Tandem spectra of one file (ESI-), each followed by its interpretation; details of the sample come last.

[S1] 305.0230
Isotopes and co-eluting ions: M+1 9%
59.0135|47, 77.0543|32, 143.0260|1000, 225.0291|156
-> Reads as salt cluster ion (C8H12O8Na3-). This scan alone may not settle the call. Retention time: 10.7 min. Energy setting: 35.

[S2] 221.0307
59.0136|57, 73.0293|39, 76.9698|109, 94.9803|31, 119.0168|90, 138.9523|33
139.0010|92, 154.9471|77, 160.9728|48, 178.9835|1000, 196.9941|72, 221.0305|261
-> Likely inorganic or metal-containing ion. Retention time: 10.7 min. Energy setting: 35.

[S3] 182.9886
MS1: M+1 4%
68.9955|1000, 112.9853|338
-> Best ion formula, uncertain: C3HF6O2-. Retention time: 10.7 min. Energy setting: 35.
Annotated peaks: 68.9955: CF3- | 112.9853: C2F3O2-

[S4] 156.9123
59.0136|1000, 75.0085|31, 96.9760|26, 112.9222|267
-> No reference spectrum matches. No confident formula. Neutral losses: CO2 to 112.9222. Retention time: 10.7 min. Energy setting: 35.

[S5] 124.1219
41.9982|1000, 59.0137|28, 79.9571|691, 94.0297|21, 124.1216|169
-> Likely inorganic or metal-containing ion. This scan alone may not settle the call. The spectrum may be mixed. Retention time: 10.7 min. Energy setting: 35.

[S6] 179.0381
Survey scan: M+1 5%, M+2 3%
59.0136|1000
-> Best ion formula, uncertain: C6H11O4S-. Retention time: 10.7 min. Energy setting: 35.
Annotated peaks: 59.0136: C2H3O2-

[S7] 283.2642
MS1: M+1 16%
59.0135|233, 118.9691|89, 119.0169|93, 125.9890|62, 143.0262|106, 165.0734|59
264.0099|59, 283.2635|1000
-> Ion C18H35O2-, likely [M-H]- of C18H36O2; structure open. Retention time: 10.7 min. Energy setting: 35.

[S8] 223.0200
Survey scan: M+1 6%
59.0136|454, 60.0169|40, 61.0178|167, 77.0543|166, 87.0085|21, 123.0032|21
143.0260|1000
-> Reads as salt cluster ion (C6H9O6Na2-). This scan alone may not settle the call. Retention time: 10.7 min. Energy setting: 35.

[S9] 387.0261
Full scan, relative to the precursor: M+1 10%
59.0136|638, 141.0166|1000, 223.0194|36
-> Reads as salt cluster ion (C10H15O10Na4-). Retention time: 10.8 min. Energy setting: 35.

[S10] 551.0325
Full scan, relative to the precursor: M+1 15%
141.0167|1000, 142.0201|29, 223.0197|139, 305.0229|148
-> Reads as salt cluster ion (C14H21O14Na6-). Retention time: 10.8 min. Energy setting: 35.

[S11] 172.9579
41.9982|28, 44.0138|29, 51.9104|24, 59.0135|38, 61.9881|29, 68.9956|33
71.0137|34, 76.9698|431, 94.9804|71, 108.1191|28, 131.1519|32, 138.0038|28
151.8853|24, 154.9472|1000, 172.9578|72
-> Likely inorganic or metal-containing ion. Retention time: 10.8 min. Energy setting: 35.

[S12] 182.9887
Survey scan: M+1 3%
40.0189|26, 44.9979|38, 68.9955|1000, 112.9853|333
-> The ion is C3HF6O2-. This scan alone may not settle the call. Retention time: 10.8 min. Energy setting: 35.
Annotated peaks: 68.9955: CF3- | 112.9853: C2F3O2-

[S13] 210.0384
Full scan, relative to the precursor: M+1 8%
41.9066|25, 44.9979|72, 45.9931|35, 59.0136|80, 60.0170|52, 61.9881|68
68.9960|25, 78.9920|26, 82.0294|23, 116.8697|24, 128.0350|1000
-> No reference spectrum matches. No confident formula. By mass alone: 128.0350 C5H6NO3-, 59.0136 C2H3O2-. Retention time: 10.8 min. Energy setting: 35.

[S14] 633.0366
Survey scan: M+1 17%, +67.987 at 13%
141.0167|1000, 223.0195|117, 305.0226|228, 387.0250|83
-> Reads as salt cluster ion (C16H24O16Na7-). Retention time: 10.8 min. Energy setting: 35.

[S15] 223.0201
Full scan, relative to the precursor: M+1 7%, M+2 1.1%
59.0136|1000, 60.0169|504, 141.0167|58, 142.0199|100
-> Reads as salt cluster ion (C6H9O6Na2-). Retention time: 10.8 min. Energy setting: 35.

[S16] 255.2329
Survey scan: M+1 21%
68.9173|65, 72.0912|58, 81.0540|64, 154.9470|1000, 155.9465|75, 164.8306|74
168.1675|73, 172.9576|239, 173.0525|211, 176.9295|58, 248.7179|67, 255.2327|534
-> The ion is C16H31O2-. Much of the strong signal is not assigned to this ion. Retention time: 10.8 min. Energy setting: 35.

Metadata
Organism: Homo sapiens
Mass spectrometer: Thermo Orbitrap Fusion Lumos Tribrid
Preparation in this study: Metabolomics by HILIC and reversed-phase LC-MS on Orbitrap Fusion Lumos, positive and negative ionization modes.
Material: CAR-T cells
Method: HILIC negative mode
Health: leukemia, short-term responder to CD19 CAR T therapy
Treatment: untreated control
This injection: outcome: Short term responders
Title: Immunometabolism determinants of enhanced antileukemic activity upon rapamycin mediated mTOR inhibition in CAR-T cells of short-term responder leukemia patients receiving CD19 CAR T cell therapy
